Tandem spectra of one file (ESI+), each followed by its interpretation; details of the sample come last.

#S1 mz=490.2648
* (57.034 27)
* (69.034 88) C4H5O+
* (80.050 30) C5H6N+
* (81.034 33) C5H5O+
* (84.081 43) C5H10N+
* (85.029 93) C4H5O2+
* (94.066 26)
* (97.029 51) C5H5O2+
* (109.029 22)
* (122.097 72) C8H12N+
* (125.060 23)
* (150.091 72) C9H12NO+
* (152.107 27)
* (160.112 74) C11H14N+
* (163.039 29)
* (168.102 75) C9H14NO2+
* (178.123 40) C11H16NO+
* (182.118 539) C10H16NO2+
* (210.113 27)
* (222.149 24)
* (234.149 332) C14H20NO2+
* (236.164 22)
* (248.165 26)
* (252.160 248) C14H22NO3+
* (266.175 51) C15H24NO3+
* (292.191 211) C17H26NO3+
* (310.202 224) C17H28NO4+
* (328.212 728) C17H30NO5+
* (490.264 999) precursor
Call: C23H40NO10+; most likely C23H39NO10 as [M+H]+. No structure assigned. Collision energy 27.5.

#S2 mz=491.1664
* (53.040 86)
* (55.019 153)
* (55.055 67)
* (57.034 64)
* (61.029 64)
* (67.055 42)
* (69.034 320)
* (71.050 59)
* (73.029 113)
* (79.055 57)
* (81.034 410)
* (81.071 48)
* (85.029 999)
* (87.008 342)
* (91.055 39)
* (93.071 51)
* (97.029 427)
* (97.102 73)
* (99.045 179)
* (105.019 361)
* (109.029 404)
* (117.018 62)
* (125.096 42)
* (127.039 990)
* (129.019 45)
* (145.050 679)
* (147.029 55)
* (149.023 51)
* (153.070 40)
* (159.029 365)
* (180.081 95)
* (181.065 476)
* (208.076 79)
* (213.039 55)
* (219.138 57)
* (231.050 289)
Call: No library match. No confident formula. Small ions: 159.029 C6H7O5+, 147.029 C5H7O5+, 145.050 C6H9O4+, 127.039 C6H7O3+, 117.018 C4H5O4+, 109.029 C6H5O2+, 105.019 C3H5O4+, 99.045 C5H7O2+, 97.102 C7H13+, 97.029 C5H5O2+, 87.008 C3H3O3+, 85.029 C4H5O2+. Collision energy 27.5.

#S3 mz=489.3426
* (55.055 204) C4H7+
* (57.034 491) C3H5O+
* (57.071 76) C4H9+
* (61.029 102) C2H5O2+
* (67.055 334) C5H7+
* (69.071 342) C5H9+
* (79.055 148) C6H7+
* (81.071 430) C6H9+
* (83.086 319) C6H11+
* (91.055 78) C7H7+
* (93.071 199) C7H9+
* (95.086 385) C7H11+
* (97.065 53) C6H9O+
* (97.102 243) C7H13+
* (105.070 47) C8H9+
* (107.086 125) C8H11+
* (109.102 173) C8H13+
* (111.117 62) C8H15+
* (117.055 999) C5H9O3+
* (119.086 41) C9H11+
* (121.102 190) C9H13+
* (123.117 67) C9H15+
* (133.102 61) C10H13+
* (135.117 107) C10H15+
* (147.117 51) C11H15+
* (149.133 61) C11H17+
* (245.227 44) C18H29+
* (277.253 53) C19H33O+
* (281.248 48) C18H33O2+
* (305.248 237)
* (341.270 58) C20H37O4+
* (355.285 840) C21H39O4+
* (379.284 74) C23H39O4+
* (397.295 222) C23H41O5+ (loss of C3H8O3)
* (471.333 103) C26H47O7+ (loss of H2O)
* (489.341 51) precursor
Call: Best ion formula, uncertain: C26H49O8+. Collision energy 27.5.

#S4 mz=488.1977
* (53.039 38)
* (57.034 40) C3H5O+
* (61.029 91) C2H5O2+
* (69.034 344) C4H5O+
* (71.050 37)
* (73.029 88) C3H5O2+
* (81.034 182) C5H5O+
* (85.029 991) C4H5O2+
* (87.045 239) C4H7O2+
* (91.040 69) C3H7O3+
* (97.029 357) C5H5O2+
* (99.044 73) C5H7O2+
* (109.029 173) C6H5O2+
* (111.081 35)
* (115.039 999) C5H7O3+
* (127.039 570) C6H7O3+
* (133.050 486) C5H9O4+
* (145.050 612) C6H9O4+
* (163.060 101) C6H11O5+
* (241.070 51) C11H13O6+
* (259.081 169) C11H15O7+
* (277.092 480) C11H17O8+
* (364.213 32)
* (470.234 46)
Call: C18H34NO14+; most likely C18H30O14 as [M+NH4]+. No structure assigned. Collision energy 27.5.

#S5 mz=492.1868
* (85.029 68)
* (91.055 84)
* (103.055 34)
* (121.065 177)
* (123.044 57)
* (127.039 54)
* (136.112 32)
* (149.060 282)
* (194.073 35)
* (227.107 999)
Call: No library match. Ranked ion formulas (unconfirmed): C24H30NO10+ (score 0.89, explains 89%). If right, neutral C24H26O10, [M+NH4]+. Under C24H30NO10+: assigned ions: 227.107 C15H15O2+, 149.060 C9H9O2+, 127.039 C6H7O3+, 123.044 C7H7O2+, 121.065 C8H9O+, 91.055 C7H7+, 85.029 C4H5O2+. Collision energy 27.5.

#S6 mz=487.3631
* (55.055 712) C4H7+
* (57.034 398) C3H5O+
* (57.071 615) C4H9+
* (67.055 759) C5H7+
* (69.071 954) C5H9+
* (71.086 362) C5H11+
* (75.045 89) C3H7O2+
* (79.055 288) C6H7+
* (81.071 987) C6H9+
* (83.086 731) C6H11+
* (85.102 185) C6H13+
* (93.070 393) C7H9+
* (95.086 971) C7H11+
* (97.065 210) C6H9O+
* (97.102 505) C7H13+
* (107.086 305) C8H11+
* (109.101 462) C8H13+
* (111.081 133) C7H11O+
* (111.117 123) C8H15+
* (121.101 392) C9H13+
* (123.117 204) C9H15+
* (125.096 108) C8H13O+
* (135.117 328) C10H15+
* (137.133 76) C10H17+
* (139.112 80) C9H15O+
* (149.133 201) C11H17+
* (163.148 102) C12H19+
* (275.274 102) C20H35+
* (293.283 183) C20H37O+
* (303.268 136)
* (321.279 242) C21H37O2+
* (357.300 999) C21H41O4+
* (395.315 500) C24H43O4+ (loss of C3H8O3)
* (413.326 759) C24H45O5+ (loss of C3H6O2)
* (469.353 370) C27H49O6+ (loss of H2O)
* (487.363 819) precursor
Call: Best ion formula, uncertain: C27H51O7+. Collision energy 27.5.

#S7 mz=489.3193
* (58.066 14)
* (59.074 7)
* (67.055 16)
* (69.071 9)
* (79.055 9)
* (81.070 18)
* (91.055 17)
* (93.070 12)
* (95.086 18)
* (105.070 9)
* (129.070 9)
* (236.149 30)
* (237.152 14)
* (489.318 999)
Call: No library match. No confident formula. Small ions: 129.070 C10H9+, 105.070 C8H9+, 95.086 C7H11+, 93.070 C7H9+, 91.055 C7H7+, 81.070 C6H9+. Collision energy 27.5.

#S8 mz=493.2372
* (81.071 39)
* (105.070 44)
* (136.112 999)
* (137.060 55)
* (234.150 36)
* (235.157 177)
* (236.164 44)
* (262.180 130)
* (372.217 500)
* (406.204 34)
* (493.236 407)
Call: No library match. Ranked ion formulas (unconfirmed): C25H37N2O6S+ (score 0.35, explains 89%). Small ions: 136.112 C9H14N+. Collision energy 27.5.

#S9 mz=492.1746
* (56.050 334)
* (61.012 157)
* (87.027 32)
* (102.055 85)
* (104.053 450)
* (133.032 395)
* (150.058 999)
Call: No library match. Ranked ion formulas (unconfirmed): C17H34NO13S+ (score 0.10, explains 64%). Small ions: 102.055 C4H8NO2+. Collision energy 27.5.

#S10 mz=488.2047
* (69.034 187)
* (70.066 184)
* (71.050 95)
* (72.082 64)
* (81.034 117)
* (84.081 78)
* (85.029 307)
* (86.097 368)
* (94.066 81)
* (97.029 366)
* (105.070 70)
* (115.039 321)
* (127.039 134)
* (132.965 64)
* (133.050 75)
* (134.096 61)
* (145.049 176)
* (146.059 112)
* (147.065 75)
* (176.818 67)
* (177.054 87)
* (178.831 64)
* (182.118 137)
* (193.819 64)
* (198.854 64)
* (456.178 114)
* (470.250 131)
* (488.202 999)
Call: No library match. Ranked ion formulas (unconfirmed): C22H35NO9P+ (score 0.28, explains 80%). Losses from the precursor: CH4O to 456.178. Small ions: 133.050 C5H9O4+, 127.039 C6H7O3+, 115.039 C5H7O3+, 105.070 C8H9+, 97.029 C5H5O2+, 94.066 C6H8N+, 86.097 C5H12N+, 85.029 C4H5O2+, 84.081 C5H10N+, 71.050 C4H7O+. Collision energy 27.5.

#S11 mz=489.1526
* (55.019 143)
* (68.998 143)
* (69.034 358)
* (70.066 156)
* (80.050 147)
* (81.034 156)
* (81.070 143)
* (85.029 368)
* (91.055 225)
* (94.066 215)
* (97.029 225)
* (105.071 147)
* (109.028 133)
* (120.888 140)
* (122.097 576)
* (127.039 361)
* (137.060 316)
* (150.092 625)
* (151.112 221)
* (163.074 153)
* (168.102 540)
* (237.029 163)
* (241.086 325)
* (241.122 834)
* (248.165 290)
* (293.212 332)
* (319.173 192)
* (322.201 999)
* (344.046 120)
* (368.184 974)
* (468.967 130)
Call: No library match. No confident formula. Small ions: 168.102 C9H14NO2+, 151.112 C10H15O+, 150.092 C9H12NO+, 127.039 C6H7O3+, 122.097 C8H12N+, 91.055 C7H7+, 85.029 C4H5O2+, 81.070 C6H9+, 81.034 C5H5O+. Collision energy 27.5.

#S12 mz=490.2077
* (69.034 146) C4H5O+
* (85.029 58) C4H5O2+
* (89.060 134) C4H9O2+
* (91.055 114) C7H7+
* (94.066 51) C6H8N+
* (97.029 63) C5H5O2+
* (99.045 89) C5H7O2+
* (105.070 66) C8H9+
* (106.066 53) C7H8N+
* (119.086 46) C9H11+
* (122.097 45) C8H12N+
* (127.039 45) C6H7O3+
* (131.086 166) C10H11+
* (147.044 63) C9H7O2+
* (148.076 81) C9H10NO+
* (149.096 64) C10H13O+
* (150.091 101) C9H12NO+
* (159.081 163) C11H11O+
* (161.060 53) C10H9O2+
* (162.091 44) C10H12NO+
* (166.086 129) C9H12NO2+
* (177.055 68) C10H9O3+
* (180.102 66) C10H14NO2+
* (187.075 105) C12H11O2+
* (194.117 46) C11H16NO2+
* (197.081 44) C10H13O4+
* (215.070 50) C13H11O3+
* (219.102 188) C13H15O3+
* (226.108 52) C11H16NO4+
* (238.107 573) C12H16NO4+
* (247.096 123) C14H15O4+
* (428.207 56) C24H30NO6+ (loss of CH2O3)
* (430.187 133) C23H28NO7+ (loss of C2H4O2)
* (454.187 90) C25H28NO7+ (loss of 2 H2O)
* (472.197 294) C25H30NO8+ (loss of H2O)
* (490.206 999) precursor
Call: Best ion formula, uncertain: C25H32NO9+. Collision energy 27.5.

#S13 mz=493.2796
* (55.019 94) C3H3O+
* (55.055 279) C4H7+
* (57.034 108) C3H5O+
* (67.055 271) C5H7+
* (69.071 77) C5H9+
* (79.055 369) C6H7+
* (81.034 520) C5H5O+
* (81.071 357) C6H9+
* (83.050 184) C5H7O+
* (83.086 211) C6H11+
* (85.029 243) C4H5O2+
* (91.055 377) C7H7+
* (93.070 330) C7H9+
* (95.050 276) C6H7O+
* (95.086 134) C7H11+
* (105.070 255) C8H9+
* (107.049 100) C7H7O+
* (107.086 175) C8H11+
* (109.065 79) C7H9O+
* (111.081 84) C7H11O+
* (117.070 82) C9H9+
* (119.086 205) C9H11+
* (121.101 116) C9H13+
* (123.081 93) C8H11O+
* (129.070 96) C10H9+
* (131.086 87) C10H11+
* (135.117 110) C10H15+
* (145.101 132) C11H13+
* (147.117 113) C11H15+
* (157.101 96) C12H13+
* (163.112 224) C11H15O+
* (175.112 116) C12H15O+
* (193.122 403) C12H17O2+
* (209.117 82) C12H17O3+
* (211.133 505) C12H19O3+
* (493.280 999) precursor
Call: Best ion formula, uncertain: C27H41O8+. Collision energy 27.5.

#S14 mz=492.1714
* (53.039 39)
* (55.019 38)
* (57.034 59) C3H5O+
* (61.029 96) C2H5O2+
* (69.034 301) C4H5O+
* (73.029 66) C3H5O2+
* (81.034 217) C5H5O+
* (85.029 999) C4H5O2+
* (87.045 222) C4H7O2+
* (91.040 71) C3H7O3+
* (97.029 328) C5H5O2+
* (99.044 71) C5H7O2+
* (108.045 78)
* (109.029 143) C6H5O2+
* (115.039 745) C5H7O3+
* (127.039 512) C6H7O3+
* (133.050 272) C5H9O4+
* (145.050 837) C6H9O4+
* (163.039 39)
* (163.060 97) C6H11O5+
* (181.050 45) C9H9O4+
* (241.071 40) C11H13O6+
* (259.081 201) C11H15O7+
* (277.093 116)
Call: C20H30NO13+; most likely C20H26O13 as [M+NH4]+. No structure assigned. Collision energy 27.5.

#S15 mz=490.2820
* (55.055 13)
* (56.050 29) C3H6N+
* (67.055 14) C5H7+
* (69.034 24) C4H5O+
* (70.066 34) C4H8N+
* (72.081 19) C4H10N+
* (79.055 16) C6H7+
* (81.071 15) C6H9+
* (84.081 24) C5H10N+
* (86.097 18) C5H12N+
* (91.055 13)
* (93.071 14) C7H9+
* (96.081 15) C6H10N+
* (104.053 16)
* (105.070 17) C8H9+
* (107.086 14) C8H11+
* (110.097 19) C7H12N+
* (119.086 13)
* (120.081 19) C8H10N+
* (122.097 17) C8H12N+
* (124.112 14) C8H14N+
* (131.085 17) C10H11+
* (136.112 69) C9H14N+
* (150.091 13)
* (150.128 16) C10H16N+
* (162.128 26) C11H16N+
* (164.144 15) C11H18N+
* (173.097 13)
* (236.165 17) C14H22NO2+
* (276.196 17) C17H26NO2+
* (372.217 17)
* (398.232 147) C22H30N4O3+•
* (454.258 17)
* (472.270 335) C28H34N5O2+ (loss of H2O)
* (473.274 23)
* (490.280 999) precursor
Call: C28H36N5O3+; most likely C28H35N5O3 as [M+H]+. No structure assigned. Collision energy 27.5.

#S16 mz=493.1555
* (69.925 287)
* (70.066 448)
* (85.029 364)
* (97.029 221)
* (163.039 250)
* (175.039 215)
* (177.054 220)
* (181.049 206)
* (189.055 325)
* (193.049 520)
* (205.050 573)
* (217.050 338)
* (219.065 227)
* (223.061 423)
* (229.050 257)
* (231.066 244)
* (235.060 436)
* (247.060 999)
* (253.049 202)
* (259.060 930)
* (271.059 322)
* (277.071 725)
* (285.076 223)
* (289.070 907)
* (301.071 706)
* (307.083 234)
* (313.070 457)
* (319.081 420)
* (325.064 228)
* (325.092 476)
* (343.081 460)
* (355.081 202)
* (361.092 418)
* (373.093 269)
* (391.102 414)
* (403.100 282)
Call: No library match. No confident formula. Small ions: 97.029 C5H5O2+, 85.029 C4H5O2+. Collision energy 27.5.

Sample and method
Organism listed for the study: Stemona japonica
Instrument: Q Exactive
Data set: Reference metabolome of Stemona japonica, several tissues, redundant spectra removed
